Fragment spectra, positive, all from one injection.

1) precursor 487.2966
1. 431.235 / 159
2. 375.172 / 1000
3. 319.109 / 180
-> Tentatively CC(C)(C)c1cc2c(c(C(C)(C)C)c1)OP(=O)(O)Oc1c(cc(C(C)(C)C)cc1C(C)(C)C)C2 (C29H43O4P, [M+H]+). Observed at 5.8 min.
Assigned peaks: 319.109 = C17H20O4P+; 375.172 = C21H28O4P+; 431.235 = C25H36O4P+
Ranked candidates for C29H43O4P [M+H]+: 0.54 CC(C)(C)c1cc2c(c(C(C)(C)C)c1)OP(=O)(O)Oc1c(cc(C(C)(C)C)cc1C(C)(C)C)C2; 0.04 CC(C)(C)c1ccc2c(C(C)(C)C)c1Cc1c(C(C)(C)C)ccc(c1C(C)(C)C)OP(=O)(O)O2; 0.04 COP1(=O)Oc2c(cc(C(C)(C)C)cc2C(C)(C)C)-c2cc(C(C)(C)C)cc(C(C)(C)C)c2O1; 0.04 CC(C)(C)c1cc2c(c(C(C)(C)C)c1)Cc1c(cc(C(C)(C)C)cc1C(C)(C)C)OP(=O)(O)O2; 0.34 none of these

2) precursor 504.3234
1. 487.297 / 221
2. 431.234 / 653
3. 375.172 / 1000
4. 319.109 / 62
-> Tentative composition C29H47NO4P+. Observed at 5.7 min.
Assigned peaks: 319.109 = C17H20O4P+; 375.172 = C21H28O4P+; 431.234 = C25H36O4P+; 487.297 = C29H44O4P+
Ranked candidates for C29H43O4P [M+NH4]+: 0.47 CC(C)(C)c1cc2c(c(C(C)(C)C)c1)OP(=O)(O)Oc1c(cc(C(C)(C)C)cc1C(C)(C)C)C2; 0.53 none of these

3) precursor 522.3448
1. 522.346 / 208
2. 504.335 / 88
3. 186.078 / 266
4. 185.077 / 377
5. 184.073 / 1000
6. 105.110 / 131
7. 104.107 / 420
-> Tentatively the lipid LPC 18:2 (C26H50NO7P, [M+H]+). What was isolated is the M+2 isotope of that ion. Observed at 6.8 min.

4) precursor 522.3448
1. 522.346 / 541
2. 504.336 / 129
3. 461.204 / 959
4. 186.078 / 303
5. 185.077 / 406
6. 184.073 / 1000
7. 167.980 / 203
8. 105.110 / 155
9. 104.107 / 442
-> Tentative composition C26H51NO7P+. What was isolated is the M+2 isotope of that ion. Observed at 7.1 min.

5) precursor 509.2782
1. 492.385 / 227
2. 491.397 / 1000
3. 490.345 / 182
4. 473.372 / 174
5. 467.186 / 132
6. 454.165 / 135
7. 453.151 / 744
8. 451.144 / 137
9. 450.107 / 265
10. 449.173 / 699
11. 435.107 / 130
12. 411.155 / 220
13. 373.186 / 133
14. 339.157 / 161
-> Composition C29H43NaO4P+; not identified further. This ion alone may not settle the call. Much of the strong signal is not assigned to this ion. Observed at 6.1 min.

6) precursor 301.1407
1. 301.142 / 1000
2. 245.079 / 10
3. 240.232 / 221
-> Composition C16H22NaO4+; not identified further. This ion alone may not settle the call. Observed at 5.6 min.

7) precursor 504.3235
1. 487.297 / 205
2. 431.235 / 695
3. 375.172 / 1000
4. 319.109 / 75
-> Tentative composition C29H47NO4P+. Observed at 5.3 min.
Assigned peaks: 319.109 = C17H20O4P+; 375.172 = C21H28O4P+; 431.235 = C25H36O4P+; 487.297 = C29H44O4P+
Ranked candidates for C29H43O4P [M+NH4]+: 0.47 CC(C)(C)c1cc2c(c(C(C)(C)C)c1)OP(=O)(O)Oc1c(cc(C(C)(C)C)cc1C(C)(C)C)C2; 0.53 none of these

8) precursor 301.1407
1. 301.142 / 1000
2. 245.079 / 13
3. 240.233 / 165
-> Tentative composition C16H22NaO4+. This scan alone may not settle the call. Observed at 6.6 min.

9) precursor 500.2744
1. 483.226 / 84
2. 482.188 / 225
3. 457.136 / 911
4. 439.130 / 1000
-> Composition C23H44NNaO7P+; not identified further. This scan alone may not settle the call. Much of the strong signal is not assigned to this ion. Observed at 7.2 min.

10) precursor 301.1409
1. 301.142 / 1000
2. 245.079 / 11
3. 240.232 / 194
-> Composition C16H22NaO4+; not identified further. This ion alone may not settle the call. Observed at 6.2 min.

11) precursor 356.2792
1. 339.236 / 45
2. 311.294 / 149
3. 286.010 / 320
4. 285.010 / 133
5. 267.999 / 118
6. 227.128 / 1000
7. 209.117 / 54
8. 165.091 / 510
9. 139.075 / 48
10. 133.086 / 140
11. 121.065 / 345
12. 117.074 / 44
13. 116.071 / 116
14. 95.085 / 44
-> Tentatively CC(C)(C)CC(C)(C)c1ccc(OCCOCCOCCO)cc1 (C20H34O4, [M+NH4]+). Observed at 6.4 min.
Assigned peaks: 95.085 = C7H11+; 121.065 = C8H9O+; 139.075 = C8H11O2+; 165.091 = C10H13O2+; 227.128 = C12H19O4+
Ranked candidates for C20H34O4 [M+NH4]+: 0.69 CC(C)(C)CC(C)(C)c1ccc(OCCOCCOCCO)cc1; 0.03 CCCCCC(C)(C)c1ccc(OCCOCCOCCO)cc1; 0.28 none of these

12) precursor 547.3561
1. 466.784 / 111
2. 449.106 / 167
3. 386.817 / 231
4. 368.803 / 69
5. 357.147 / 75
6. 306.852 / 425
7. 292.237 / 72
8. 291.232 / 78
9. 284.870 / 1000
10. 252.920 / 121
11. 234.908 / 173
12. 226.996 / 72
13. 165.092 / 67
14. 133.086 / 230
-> By mass alone: 165.092 C10H13O2+, 133.086 C6H13O3+. Commonly read as 133.086 (polyethylene glycol unit), though other structures fit. No formula scored well. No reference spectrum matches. Observed at 5.5 min.

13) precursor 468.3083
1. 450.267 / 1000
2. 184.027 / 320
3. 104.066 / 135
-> Tentative composition C22H47NO7P+. This scan alone may not settle the call. Much of the strong signal is not assigned to this ion. Observed at 6.2 min.

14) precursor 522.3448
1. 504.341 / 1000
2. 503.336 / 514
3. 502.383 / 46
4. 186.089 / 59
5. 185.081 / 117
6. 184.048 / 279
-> Tentative composition C26H51NO7P+. What was isolated is the M+2 isotope of that ion. Observed at 6.9 min.

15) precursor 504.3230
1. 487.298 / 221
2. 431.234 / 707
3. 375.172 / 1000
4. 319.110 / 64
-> Tentative composition C29H47NO4P+. Observed at 6.0 min.
Assigned peaks: 319.110 = C17H20O4P+; 375.172 = C21H28O4P+; 431.234 = C25H36O4P+; 487.298 = C29H44O4P+
Ranked candidates for C29H43O4P [M+NH4]+: 0.47 CC(C)(C)c1cc2c(c(C(C)(C)C)c1)OP(=O)(O)Oc1c(cc(C(C)(C)C)cc1C(C)(C)C)C2; 0.53 none of these

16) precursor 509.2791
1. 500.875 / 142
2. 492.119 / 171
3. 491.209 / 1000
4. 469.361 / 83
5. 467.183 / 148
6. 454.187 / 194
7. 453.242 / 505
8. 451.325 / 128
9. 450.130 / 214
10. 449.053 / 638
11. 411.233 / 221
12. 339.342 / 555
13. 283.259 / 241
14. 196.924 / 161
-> Tentative composition C29H43NaO4P+. This ion alone may not settle the call. Much of the strong signal is not assigned to this ion. Observed at 5.5 min.

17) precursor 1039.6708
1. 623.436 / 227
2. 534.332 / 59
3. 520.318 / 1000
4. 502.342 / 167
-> Tentative composition C52H101N2O14P2+. This scan alone may not settle the call. Much of the strong signal is not assigned to this ion. Observed at 6.9 min.

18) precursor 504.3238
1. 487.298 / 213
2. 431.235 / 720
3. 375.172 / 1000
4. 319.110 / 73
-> Tentative composition C29H47NO4P+. Observed at 5.1 min.
Assigned peaks: 319.110 = C17H20O4P+; 375.172 = C21H28O4P+; 431.235 = C25H36O4P+; 487.298 = C29H44O4P+
Ranked candidates for C29H43O4P [M+NH4]+: 0.47 CC(C)(C)c1cc2c(c(C(C)(C)C)c1)OP(=O)(O)Oc1c(cc(C(C)(C)C)cc1C(C)(C)C)C2; 0.53 none of these

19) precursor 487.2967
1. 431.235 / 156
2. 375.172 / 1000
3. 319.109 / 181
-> Tentatively CC(C)(C)c1cc2c(c(C(C)(C)C)c1)OP(=O)(O)Oc1c(cc(C(C)(C)C)cc1C(C)(C)C)C2 (C29H43O4P, [M+H]+). Observed at 5.4 min.
Assigned peaks: 319.109 = C17H20O4P+; 375.172 = C21H28O4P+; 431.235 = C25H36O4P+
Ranked candidates for C29H43O4P [M+H]+: 0.53 CC(C)(C)c1cc2c(c(C(C)(C)C)c1)OP(=O)(O)Oc1c(cc(C(C)(C)C)cc1C(C)(C)C)C2; 0.04 CC(C)(C)c1ccc2c(C(C)(C)C)c1Cc1c(C(C)(C)C)ccc(c1C(C)(C)C)OP(=O)(O)O2; 0.04 COP1(=O)Oc2c(cc(C(C)(C)C)cc2C(C)(C)C)-c2cc(C(C)(C)C)cc(C(C)(C)C)c2O1; 0.04 CC(C)(C)c1cc2c(c(C(C)(C)C)c1)Cc1c(cc(C(C)(C)C)cc1C(C)(C)C)OP(=O)(O)O2; 0.35 none of these

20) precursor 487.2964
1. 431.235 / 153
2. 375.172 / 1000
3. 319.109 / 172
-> Tentatively CC(C)(C)c1cc2c(c(C(C)(C)C)c1)OP(=O)(O)Oc1c(cc(C(C)(C)C)cc1C(C)(C)C)C2 (C29H43O4P, [M+H]+). Observed at 6.0 min.
Assigned peaks: 319.109 = C17H20O4P+; 375.172 = C21H28O4P+; 431.235 = C25H36O4P+
Ranked candidates for C29H43O4P [M+H]+: 0.53 CC(C)(C)c1cc2c(c(C(C)(C)C)c1)OP(=O)(O)Oc1c(cc(C(C)(C)C)cc1C(C)(C)C)C2; 0.04 CC(C)(C)c1ccc2c(C(C)(C)C)c1Cc1c(C(C)(C)C)ccc(c1C(C)(C)C)OP(=O)(O)O2; 0.04 COP1(=O)Oc2c(cc(C(C)(C)C)cc2C(C)(C)C)-c2cc(C(C)(C)C)cc(C(C)(C)C)c2O1; 0.04 CC(C)(C)c1cc2c(c(C(C)(C)C)c1)Cc1c(cc(C(C)(C)C)cc1C(C)(C)C)OP(=O)(O)O2; 0.35 none of these

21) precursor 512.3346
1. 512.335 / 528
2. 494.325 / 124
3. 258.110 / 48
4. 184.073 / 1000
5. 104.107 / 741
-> Tentatively the lipid LPC 16:0;O (C24H50NO8P, [M+H]+). Observed at 6.7 min.
Assigned peaks: 104.107 = C5H14NO+; 184.073 = C5H15NO4P+; 258.110 = C8H21NO6P+; 494.325 = C24H49NO7P+; 512.335 = precursor

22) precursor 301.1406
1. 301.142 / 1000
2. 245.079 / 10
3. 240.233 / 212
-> Tentative composition C16H22NaO4+. This scan alone may not settle the call. Observed at 5.9 min.

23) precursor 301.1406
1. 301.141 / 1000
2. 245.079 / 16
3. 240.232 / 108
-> Composition C16H22NaO4+; not identified further. This ion alone may not settle the call. Observed at 7.1 min.

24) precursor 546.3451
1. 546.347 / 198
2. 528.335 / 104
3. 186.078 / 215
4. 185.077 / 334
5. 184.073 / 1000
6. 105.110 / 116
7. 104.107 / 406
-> Precursor loses H2O to 528.335. By mass alone: 104.107 C5H14NO+. Commonly read as 104.107 (choline), though other structures fit. No formula scored well. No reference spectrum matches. Observed at 6.8 min.

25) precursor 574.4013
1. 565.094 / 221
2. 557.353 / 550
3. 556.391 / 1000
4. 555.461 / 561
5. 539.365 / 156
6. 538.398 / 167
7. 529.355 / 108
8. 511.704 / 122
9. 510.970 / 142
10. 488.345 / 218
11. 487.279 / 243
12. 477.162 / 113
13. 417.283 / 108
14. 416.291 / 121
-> Precursor loses H2O to 556.391, H2O + NH3 to 539.365. No formula scored well. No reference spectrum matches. Observed at 5.9 min.

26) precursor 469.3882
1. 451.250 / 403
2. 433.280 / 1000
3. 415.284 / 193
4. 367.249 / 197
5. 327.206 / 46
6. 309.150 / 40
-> Tentative composition C28H53O5+. This scan alone may not settle the call. Much of the strong signal is not assigned to this ion. Observed at 6.8 min.

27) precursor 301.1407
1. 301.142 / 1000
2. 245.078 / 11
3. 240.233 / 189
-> Composition C16H22NaO4+; not identified further. This ion alone may not settle the call. Observed at 6.4 min.

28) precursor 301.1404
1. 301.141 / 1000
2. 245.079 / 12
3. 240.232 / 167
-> Tentative composition C16H22NaO4+. This scan alone may not settle the call. Observed at 6.9 min.

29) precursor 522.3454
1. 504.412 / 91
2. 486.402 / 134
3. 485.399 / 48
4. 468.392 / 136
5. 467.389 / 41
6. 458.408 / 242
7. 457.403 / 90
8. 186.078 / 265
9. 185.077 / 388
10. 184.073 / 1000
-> Tentative composition C26H51NO7P+. What was isolated is the M+2 isotope of that ion. Observed at 6.7 min.

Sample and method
Sample origin: Homo sapiens
MS platform: LTQ Velos ETD
Sample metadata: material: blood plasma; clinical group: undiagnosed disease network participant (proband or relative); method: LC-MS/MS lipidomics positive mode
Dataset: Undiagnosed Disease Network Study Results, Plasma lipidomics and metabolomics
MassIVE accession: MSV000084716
